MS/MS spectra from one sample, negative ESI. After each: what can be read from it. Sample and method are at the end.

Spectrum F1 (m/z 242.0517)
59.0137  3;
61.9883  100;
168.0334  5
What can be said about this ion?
Ion formula probably C6H12NO9-. CE 27.5.

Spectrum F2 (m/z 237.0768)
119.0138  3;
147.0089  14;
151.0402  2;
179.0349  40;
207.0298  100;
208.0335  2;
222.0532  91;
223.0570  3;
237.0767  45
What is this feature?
Likely Methyl sinapate, COC(=O)C=Cc1cc(OC)c(O)c(OC)c1 or a close isomer (C12H14O5, [M-H]-). CE 27.5.
Candidates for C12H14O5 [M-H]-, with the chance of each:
  Methyl sinapate, COC(=O)C=Cc1cc(OC)c(O)c(OC)c1: 35%
  none of these: 65%
Peak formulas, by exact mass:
  179.0349: C9H7O4- loss of C3H6O
  207.0298: C10H7O5- loss of C2H6
  222.0532: C11H10O5-•
  237.0767: C12H13O5- precursor

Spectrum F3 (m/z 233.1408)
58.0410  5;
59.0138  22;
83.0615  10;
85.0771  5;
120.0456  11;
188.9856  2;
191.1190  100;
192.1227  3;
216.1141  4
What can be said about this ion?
Likely benzoylagmatine, N=C(N)NCCCCNC(=O)c1ccccc1 (C12H18N4O, [M-H]-). Likely class: Benzene and substituted derivatives. CE 27.5.
Candidates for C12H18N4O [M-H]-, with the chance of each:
  benzoylagmatine, N=C(N)NCCCCNC(=O)c1ccccc1: 72%
  none of these: 28%
Peak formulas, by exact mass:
  83.0615: C4H7N2-
  85.0771: C4H9N2-
  120.0456: C7H6NO- (piece *NC(=O)c1ccccc1)
  191.1190: C11H15N2O- loss of CH2N2
  216.1141: C12H14N3O- loss of NH3

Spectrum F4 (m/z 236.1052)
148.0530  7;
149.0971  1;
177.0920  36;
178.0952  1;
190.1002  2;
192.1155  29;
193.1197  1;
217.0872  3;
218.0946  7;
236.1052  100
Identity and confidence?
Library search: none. No confident formula. Mass differences fit H2O to 218.0946, CO2 to 192.1155. CE 27.5.

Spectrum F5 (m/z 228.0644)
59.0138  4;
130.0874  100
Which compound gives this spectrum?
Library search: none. Tentative formulas, best first: C6H15NO6P- 0.66. If C6H15NO6P-: main product ions: 130.0874 C6H12NO2-, 59.0138 C2H3O2-. Mass differences fit H3PO4 to 130.0874. CE 27.5.

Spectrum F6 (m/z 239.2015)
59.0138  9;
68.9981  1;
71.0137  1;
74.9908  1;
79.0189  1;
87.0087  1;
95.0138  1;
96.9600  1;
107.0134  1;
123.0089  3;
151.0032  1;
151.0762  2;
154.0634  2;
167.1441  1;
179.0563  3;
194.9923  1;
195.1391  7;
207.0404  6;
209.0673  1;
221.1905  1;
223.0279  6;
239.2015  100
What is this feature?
Ion C15H27O2-, likely [M-H]- of C15H28O2; structure open. CE 27.5.

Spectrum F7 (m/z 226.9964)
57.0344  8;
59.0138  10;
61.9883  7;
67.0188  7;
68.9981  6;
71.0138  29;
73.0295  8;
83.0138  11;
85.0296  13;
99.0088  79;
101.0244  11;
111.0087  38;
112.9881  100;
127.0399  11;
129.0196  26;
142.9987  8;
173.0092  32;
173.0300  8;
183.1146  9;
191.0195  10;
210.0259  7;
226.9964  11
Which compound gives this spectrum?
Ion C6H8ClO7-, likely [M-H]- of C6H9ClO7; structure open. CE 27.5.
Candidates, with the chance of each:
  O=C1OC(C(O)CO)C2(O)OC12O as [M+Cl]-: 8%
  5-[(1S)-1,2-dihydroxyethyl]-4-hydroperoxyoxolane-2,3-dione, O=C1OC(C(O)CO)C(OO)C1=O as [M+Cl]-: 7%
  5-[(1S)-1,2-dihydroxyethyl]-3,3-dihydroxyoxolane-2,4-dione, O=C1OC(C(O)CO)C(=O)C1(O)O as [M+Cl]-: 6%
  O=C(O)C(O)C(O)C(Cl)C(O)C(=O)O as [M-H]- (in silico): 4%
  none of these: 75%
Peak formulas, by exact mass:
  57.0344: C3H5O-
  59.0138: C2H3O2-
  67.0188: C4H3O-
  68.9981: C3HO2-
  71.0138: C3H3O2-
  73.0295: C3H5O2-
  83.0138: C4H3O2-
  85.0296: C4H5O2-
  99.0088: C4H3O3-
  101.0244: C4H5O3-
  111.0087: C5H3O3-
  112.9881: C4HO4-
  129.0196: C5H5O4- loss of CH3ClO3
  142.9987: C5H3O5- loss of CH5ClO2
  173.0092: C6H5O6- loss of H3ClO
  191.0195: C6H7O7- loss of HCl
  226.9964: C6H8ClO7- precursor

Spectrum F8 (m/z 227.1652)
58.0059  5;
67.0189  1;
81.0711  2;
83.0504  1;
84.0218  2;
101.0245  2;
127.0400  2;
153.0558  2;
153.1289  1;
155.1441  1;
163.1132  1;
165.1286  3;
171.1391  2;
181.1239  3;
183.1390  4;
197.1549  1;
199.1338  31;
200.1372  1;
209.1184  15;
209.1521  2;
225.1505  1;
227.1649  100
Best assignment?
A weak lead: FA 13:1;O, C13H24O3, [M-H]-. CE 27.5.
Peak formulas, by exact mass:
  67.0189: C4H3O-
  81.0711: C6H9-
  101.0245: C4H5O3-
  127.0400: C6H7O3-
  153.1289: C10H17O- loss of C3H6O2
  165.1286: C11H17O- loss of C2H6O2
  171.1391: C10H19O2- loss of C3H4O
  181.1239: C11H17O2- loss of C2H6O
  183.1390: C11H19O2- loss of C2H4O
  197.1549: C12H21O2- loss of CH2O
  199.1338: C11H19O3- loss of C2H4
  227.1649: C13H23O3- precursor

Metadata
Study organism: Rostellularia procumbens
Acquired on: Q Exactive
Title: Reference metabolome of Rostellularia procumbens, several tissues, redundant spectra removed
